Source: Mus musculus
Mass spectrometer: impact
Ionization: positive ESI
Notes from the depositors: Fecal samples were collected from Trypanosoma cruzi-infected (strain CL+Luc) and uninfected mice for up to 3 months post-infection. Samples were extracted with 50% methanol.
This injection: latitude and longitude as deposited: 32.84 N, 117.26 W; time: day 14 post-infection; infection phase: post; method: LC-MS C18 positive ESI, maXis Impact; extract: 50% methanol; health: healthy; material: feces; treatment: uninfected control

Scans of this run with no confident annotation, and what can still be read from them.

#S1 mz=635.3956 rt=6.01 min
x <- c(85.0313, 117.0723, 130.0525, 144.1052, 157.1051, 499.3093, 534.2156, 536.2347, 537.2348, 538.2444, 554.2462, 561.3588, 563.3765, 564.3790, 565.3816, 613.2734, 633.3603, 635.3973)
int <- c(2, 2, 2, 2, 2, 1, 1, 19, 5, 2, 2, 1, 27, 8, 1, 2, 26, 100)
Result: Best ion formula, uncertain: C30H60NaO12+. This ion alone may not settle the call.

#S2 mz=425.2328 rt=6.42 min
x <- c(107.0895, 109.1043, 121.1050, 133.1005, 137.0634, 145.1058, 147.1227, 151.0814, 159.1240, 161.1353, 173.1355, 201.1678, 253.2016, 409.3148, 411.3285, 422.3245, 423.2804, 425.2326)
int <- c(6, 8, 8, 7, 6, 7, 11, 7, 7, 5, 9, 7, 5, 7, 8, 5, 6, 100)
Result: Best ion formula, uncertain: C24H34NaO5+. This scan alone may not settle the call.

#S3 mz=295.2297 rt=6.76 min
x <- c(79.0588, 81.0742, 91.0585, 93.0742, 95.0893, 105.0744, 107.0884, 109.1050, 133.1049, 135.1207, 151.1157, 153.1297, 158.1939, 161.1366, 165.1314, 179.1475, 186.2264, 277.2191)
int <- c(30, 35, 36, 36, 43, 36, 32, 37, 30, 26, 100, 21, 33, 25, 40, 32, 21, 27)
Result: Composition C18H31O3+; not identified further. This scan alone may not settle the call. Much of the strong signal is not assigned to this ion.

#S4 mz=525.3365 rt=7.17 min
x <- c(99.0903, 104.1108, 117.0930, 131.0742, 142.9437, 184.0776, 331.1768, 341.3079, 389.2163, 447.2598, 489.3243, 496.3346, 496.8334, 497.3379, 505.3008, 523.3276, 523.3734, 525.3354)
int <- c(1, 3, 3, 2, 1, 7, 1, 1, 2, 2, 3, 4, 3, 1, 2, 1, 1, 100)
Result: Unknown.

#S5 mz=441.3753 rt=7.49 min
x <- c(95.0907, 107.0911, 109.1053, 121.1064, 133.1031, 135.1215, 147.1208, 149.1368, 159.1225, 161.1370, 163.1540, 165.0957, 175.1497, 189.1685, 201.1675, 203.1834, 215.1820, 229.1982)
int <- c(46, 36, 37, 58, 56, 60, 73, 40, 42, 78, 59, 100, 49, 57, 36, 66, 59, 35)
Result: Best ion formula, uncertain: C30H49O2+. Much of the strong signal is not assigned to this ion.

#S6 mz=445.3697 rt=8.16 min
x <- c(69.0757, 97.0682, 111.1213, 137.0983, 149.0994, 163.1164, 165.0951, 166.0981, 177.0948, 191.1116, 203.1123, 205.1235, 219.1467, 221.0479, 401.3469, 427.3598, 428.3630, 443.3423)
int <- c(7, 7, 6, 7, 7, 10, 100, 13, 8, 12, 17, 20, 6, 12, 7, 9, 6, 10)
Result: Best ion formula, uncertain: C29H49O3+. This scan alone may not settle the call. Much of the strong signal is not assigned to this ion.

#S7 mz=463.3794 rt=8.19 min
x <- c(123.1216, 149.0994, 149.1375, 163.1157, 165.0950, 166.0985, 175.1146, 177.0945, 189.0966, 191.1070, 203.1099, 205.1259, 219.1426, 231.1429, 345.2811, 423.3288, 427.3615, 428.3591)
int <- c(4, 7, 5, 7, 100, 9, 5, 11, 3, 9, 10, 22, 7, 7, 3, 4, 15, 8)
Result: Best ion formula, uncertain: C29H51O4+. This scan alone may not settle the call. Much of the strong signal is not assigned to this ion.

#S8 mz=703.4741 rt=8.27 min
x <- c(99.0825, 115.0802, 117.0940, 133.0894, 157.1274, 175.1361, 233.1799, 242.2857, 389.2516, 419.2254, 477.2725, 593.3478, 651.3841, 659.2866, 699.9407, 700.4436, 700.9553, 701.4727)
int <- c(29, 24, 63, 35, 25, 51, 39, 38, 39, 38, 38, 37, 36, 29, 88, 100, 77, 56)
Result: No annotation.

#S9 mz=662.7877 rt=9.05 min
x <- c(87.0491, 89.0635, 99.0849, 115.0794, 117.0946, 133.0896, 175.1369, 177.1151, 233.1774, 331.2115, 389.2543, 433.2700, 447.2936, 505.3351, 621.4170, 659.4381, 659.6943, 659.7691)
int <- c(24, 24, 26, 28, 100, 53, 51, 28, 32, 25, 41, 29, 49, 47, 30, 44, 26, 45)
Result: No annotation.
